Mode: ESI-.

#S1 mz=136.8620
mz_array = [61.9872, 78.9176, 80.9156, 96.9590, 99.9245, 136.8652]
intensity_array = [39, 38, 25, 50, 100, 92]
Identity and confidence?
Reads as inorganic or metal-containing ion. Confidence 0.80. The spectrum may be mixed. RT 416 s. CE 40.

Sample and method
Organism: Homo sapiens
MS platform: Thermo Q Exactive HF-X Orbitrap
Study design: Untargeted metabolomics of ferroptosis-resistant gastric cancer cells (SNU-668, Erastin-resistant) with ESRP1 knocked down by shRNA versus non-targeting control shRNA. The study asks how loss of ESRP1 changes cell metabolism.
Run details: method: negative ion mode; genotype: ESRP1 knockdown (shRNA); strain: SNU-668 Erastin-resistant; material: gastric cancer cells; sample source: siESRP1_1
Data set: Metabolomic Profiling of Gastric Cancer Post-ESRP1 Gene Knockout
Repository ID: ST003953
